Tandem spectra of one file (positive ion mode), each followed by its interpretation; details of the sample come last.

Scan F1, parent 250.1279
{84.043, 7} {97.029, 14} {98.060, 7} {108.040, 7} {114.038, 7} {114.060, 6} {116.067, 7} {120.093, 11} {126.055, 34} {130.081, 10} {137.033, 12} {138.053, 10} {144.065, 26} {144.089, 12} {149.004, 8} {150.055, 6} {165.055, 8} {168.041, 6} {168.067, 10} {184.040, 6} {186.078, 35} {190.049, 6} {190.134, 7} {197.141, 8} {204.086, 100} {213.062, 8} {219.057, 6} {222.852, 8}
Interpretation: Tentatively CCOC1OC(CO)C(O)C(O)C1NC(C)=O (C10H19NO6, [M+H]+). Likely class: Organooxygen compounds. This scan alone may not settle the call. RT 1.4 min.
Candidates for C10H19NO6 [M+H]+, with the chance of each: CCOC1OC(CO)C(O)C(O)C1NC(C)=O: 60% | COC1OC(CO)C(O)C(OC)C1NC(C)=O: 3% | none of these: 37%
Annotated peaks: 97.029 C5H5O2+ (loss of C5H15NO4) | 98.060 C5H8NO+ (loss of C5H12O5) | 120.093 C9H12+• | 126.055 C6H8NO2+ (loss of C4H12O4) | 144.065 C6H10NO3+ (loss of C4H10O3) | 150.055 C8H8NO2+ (loss of C2H12O4) | 165.055 C9H9O3+ (loss of CH11NO3) | 204.086 C8H14NO5+ (loss of C2H6O)

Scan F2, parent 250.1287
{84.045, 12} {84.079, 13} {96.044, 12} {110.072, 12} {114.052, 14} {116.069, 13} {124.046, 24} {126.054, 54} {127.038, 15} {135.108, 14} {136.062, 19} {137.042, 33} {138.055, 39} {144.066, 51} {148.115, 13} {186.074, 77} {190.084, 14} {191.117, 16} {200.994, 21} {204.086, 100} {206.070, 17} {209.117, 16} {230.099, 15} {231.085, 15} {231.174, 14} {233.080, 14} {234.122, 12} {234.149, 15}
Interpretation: Tentative composition C10H20NO6+. RT 1.4 min.

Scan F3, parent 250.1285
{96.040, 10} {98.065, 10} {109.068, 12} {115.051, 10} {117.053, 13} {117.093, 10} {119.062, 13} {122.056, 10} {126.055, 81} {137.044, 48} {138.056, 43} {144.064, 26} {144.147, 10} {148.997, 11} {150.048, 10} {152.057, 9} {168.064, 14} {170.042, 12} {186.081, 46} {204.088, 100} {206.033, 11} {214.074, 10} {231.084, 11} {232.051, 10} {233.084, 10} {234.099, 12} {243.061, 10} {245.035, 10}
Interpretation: Ion C10H20NO6+, likely [M+H]+ of C10H19NO6; structure open. RT 1.4 min.

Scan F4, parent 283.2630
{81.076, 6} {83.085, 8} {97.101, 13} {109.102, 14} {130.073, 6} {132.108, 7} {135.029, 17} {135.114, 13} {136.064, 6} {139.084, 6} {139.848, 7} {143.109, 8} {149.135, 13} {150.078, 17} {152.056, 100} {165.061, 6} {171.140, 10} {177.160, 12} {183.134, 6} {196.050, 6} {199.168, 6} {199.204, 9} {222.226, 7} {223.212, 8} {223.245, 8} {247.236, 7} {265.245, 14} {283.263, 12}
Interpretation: Tentative composition C18H35O2+. Much of the strong signal is not assigned to this ion. RT 1.3 min.

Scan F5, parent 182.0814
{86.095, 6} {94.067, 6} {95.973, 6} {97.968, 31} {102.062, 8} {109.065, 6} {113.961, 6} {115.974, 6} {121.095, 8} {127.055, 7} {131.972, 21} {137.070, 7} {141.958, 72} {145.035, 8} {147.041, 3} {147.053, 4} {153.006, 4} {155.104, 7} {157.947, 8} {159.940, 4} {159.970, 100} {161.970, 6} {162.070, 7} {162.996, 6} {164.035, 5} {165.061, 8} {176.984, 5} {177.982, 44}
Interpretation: Tentative composition C9H12NO3+. The call may need more than this one scan. Much of the strong signal is not assigned to this ion. RT 1.3 min.

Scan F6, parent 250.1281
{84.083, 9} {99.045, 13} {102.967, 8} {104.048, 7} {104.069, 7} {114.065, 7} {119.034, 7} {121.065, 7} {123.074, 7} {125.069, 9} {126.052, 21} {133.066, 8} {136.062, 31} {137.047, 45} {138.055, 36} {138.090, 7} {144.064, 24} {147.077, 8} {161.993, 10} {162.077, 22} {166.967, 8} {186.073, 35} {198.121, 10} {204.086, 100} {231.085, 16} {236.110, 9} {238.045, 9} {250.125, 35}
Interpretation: Tentatively CCOC1OC(CO)C(O)C(O)C1NC(C)=O (C10H19NO6, [M+H]+). Likely class: Organooxygen compounds. This scan alone may not settle the call. RT 1.3 min.
Candidates for C10H19NO6 [M+H]+, with the chance of each: CCOC1OC(CO)C(O)C(O)C1NC(C)=O: 56% | none of these: 44%
Annotated peaks: 119.034 C4H7O4+ (loss of C6H13NO2) | 121.065 C8H9O+ (loss of C2H11NO5) | 133.066 C9H9O+ (loss of CH11NO5) | 137.047 C7H7NO2+• | 138.055 C7H8NO2+ (loss of C3H12O4) | 162.077 C6H12NO4+ (loss of C4H8O2) | 204.086 C8H14NO5+ (loss of C2H6O) | 250.125 C10H20NO6+ precursor

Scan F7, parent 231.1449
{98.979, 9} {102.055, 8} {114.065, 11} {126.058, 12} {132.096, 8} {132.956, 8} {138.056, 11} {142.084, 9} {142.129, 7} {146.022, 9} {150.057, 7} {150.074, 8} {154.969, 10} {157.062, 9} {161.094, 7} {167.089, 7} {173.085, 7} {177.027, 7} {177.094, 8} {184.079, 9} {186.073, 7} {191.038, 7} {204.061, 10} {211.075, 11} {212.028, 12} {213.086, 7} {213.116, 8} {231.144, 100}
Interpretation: Tentative composition C9H19N4O3+. This scan alone may not settle the call. RT 1.3 min.

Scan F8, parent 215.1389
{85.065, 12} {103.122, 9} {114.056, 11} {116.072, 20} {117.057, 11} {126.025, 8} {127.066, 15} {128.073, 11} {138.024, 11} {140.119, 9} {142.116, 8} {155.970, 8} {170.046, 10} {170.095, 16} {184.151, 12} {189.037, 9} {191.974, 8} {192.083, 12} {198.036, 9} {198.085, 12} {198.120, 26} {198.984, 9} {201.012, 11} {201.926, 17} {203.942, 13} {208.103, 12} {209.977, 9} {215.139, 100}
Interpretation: Tentative composition C10H19N2O3+. This scan alone may not settle the call. RT 1.4 min.

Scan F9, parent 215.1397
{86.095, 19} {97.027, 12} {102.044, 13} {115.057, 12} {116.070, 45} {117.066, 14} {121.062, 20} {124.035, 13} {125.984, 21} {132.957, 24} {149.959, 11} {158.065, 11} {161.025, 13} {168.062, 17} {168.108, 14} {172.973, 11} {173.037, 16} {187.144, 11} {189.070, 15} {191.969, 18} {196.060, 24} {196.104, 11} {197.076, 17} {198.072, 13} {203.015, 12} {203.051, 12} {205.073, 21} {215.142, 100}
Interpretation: Precursor loses CO to 187.144. By mass alone: 117.066 C4H9N2O2+, 116.070 C5H10NO2+. No formula scored well. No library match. RT 1.3 min.

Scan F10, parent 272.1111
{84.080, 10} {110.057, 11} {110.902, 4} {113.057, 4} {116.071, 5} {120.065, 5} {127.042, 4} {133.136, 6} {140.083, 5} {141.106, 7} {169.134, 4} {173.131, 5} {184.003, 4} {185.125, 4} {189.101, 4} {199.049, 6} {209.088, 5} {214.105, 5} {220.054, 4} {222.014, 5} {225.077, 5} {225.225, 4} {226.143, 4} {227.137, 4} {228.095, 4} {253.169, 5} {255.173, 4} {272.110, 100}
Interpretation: Tentative composition C10H19NNaO6+. This ion alone may not settle the call. RT 1.4 min.

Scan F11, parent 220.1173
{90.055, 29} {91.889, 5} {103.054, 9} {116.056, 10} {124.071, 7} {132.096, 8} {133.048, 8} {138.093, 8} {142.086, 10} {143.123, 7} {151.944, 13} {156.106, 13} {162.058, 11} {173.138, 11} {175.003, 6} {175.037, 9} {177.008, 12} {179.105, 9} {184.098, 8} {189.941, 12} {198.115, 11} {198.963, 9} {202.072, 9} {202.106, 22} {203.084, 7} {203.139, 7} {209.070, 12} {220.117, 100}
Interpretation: Ion C9H18NO5+, likely [M+H]+ of C9H17NO5; structure open. RT 1.3 min.

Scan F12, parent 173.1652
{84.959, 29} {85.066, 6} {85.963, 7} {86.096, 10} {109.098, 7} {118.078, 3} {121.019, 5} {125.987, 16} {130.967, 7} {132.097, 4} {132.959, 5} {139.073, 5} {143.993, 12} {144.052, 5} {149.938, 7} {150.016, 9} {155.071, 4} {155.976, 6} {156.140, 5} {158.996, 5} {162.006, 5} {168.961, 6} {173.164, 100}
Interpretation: By mass alone: 86.096 C5H12N+. Possible markers: 86.096 (leucine or isoleucine immonium). No formula scored well. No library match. RT 1.3 min.

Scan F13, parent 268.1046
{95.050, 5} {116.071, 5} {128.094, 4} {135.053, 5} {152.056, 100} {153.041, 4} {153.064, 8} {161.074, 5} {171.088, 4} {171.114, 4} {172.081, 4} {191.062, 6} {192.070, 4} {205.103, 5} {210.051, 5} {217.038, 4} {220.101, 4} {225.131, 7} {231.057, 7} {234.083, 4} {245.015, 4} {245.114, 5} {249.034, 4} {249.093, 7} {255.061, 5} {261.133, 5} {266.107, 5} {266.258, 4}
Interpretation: Ion C10H14N5O4+, likely [M+H]+ of C10H13N5O4; structure open. RT 1.5 min.
Candidates for C10H13N5O4 [M+H]+, with the chance of each: 8-Oxo-2-deoxyadenosine, Nc1ncnc2c1[nH]c(=O)n2C1CC(O)C(CO)O1: 14% | 2'-Deoxyguanosine, N=c1nc(O)c2ncn(C3CC(O)C(CO)O3)c2[nH]1: 9% | none of these: 77%
Annotated peaks: 116.071 C5H10NO2+ (loss of C5H4N4O2) | 152.056 C5H6N5O+ (loss of C5H8O3) | 171.088 C6H11N4O2+ (loss of C4H3NO2) | 210.051 C8H8N3O4+ (loss of C2H6N2)

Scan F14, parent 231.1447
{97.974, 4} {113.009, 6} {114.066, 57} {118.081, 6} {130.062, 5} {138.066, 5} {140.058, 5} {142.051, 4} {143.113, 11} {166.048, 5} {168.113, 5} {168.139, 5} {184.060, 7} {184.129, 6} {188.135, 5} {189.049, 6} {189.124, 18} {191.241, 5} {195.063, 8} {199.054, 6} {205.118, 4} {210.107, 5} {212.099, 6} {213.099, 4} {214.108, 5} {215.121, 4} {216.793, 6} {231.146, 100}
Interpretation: Tentative composition C9H19N4O3+. RT 1.4 min.
Annotated peaks: 114.066 C4H8N3O+ (loss of C5H11NO2) | 138.066 C6H8N3O+ (loss of C3H11NO2) | 168.113 C8H14N3O+ (loss of CH5NO2) | 231.146 C9H19N4O3+ precursor

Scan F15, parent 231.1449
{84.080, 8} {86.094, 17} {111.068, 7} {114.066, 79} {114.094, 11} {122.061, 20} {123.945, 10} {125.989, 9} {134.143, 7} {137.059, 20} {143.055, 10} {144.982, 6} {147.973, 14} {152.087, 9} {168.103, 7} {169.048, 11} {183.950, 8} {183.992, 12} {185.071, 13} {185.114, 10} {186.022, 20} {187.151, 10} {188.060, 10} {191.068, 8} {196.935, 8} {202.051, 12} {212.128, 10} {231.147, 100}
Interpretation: By mass alone: 114.066 C4H8N3O+, 84.080 C5H10N+. No formula scored well. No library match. RT 1.3 min.

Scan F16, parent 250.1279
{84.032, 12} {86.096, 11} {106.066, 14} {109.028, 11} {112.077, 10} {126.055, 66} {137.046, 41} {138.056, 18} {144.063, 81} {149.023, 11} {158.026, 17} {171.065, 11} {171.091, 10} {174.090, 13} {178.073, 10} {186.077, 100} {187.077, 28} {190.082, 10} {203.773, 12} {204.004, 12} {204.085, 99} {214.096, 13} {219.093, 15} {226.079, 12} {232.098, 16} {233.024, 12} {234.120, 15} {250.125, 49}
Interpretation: Tentative composition C10H20NO6+. This scan alone may not settle the call. RT 1.4 min.

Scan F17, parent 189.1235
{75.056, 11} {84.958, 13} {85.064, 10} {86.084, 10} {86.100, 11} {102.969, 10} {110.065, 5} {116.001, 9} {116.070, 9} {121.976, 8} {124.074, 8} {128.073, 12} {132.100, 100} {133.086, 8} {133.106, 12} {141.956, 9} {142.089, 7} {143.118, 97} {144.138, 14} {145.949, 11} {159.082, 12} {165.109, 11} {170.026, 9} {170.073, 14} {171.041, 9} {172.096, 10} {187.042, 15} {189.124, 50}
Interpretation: Ion C8H17N2O3+, likely [M+H]+ of C8H16N2O3; structure open. Much of the strong signal is not assigned to this ion. RT 1.4 min.

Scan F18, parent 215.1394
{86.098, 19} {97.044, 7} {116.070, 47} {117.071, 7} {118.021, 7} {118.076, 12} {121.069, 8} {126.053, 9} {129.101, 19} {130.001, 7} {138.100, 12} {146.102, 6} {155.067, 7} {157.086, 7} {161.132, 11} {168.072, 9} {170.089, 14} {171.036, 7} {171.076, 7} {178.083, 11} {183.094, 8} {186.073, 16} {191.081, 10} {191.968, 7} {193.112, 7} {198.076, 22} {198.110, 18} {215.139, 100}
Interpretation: Tentative composition C10H19N2O3+. RT 1.5 min.

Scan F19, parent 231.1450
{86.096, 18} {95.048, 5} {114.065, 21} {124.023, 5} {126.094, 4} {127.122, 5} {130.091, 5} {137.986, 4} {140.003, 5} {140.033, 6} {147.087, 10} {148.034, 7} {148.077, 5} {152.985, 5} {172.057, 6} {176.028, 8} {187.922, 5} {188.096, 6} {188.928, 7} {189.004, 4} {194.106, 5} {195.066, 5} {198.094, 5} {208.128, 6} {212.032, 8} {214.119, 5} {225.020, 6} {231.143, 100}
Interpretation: Precursor loses NH3 to 214.119. By mass alone: 127.122 C7H15N2+, 86.096 C5H12N+. Possible markers: 86.096 (leucine or isoleucine immonium). No formula scored well. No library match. RT 1.3 min.

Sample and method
Sample origin: Mus musculus
Acquired on: maXis
Preparation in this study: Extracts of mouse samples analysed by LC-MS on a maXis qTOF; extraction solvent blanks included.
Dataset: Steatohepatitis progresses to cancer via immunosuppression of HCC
Tags: HCC, NAFLD, NASH
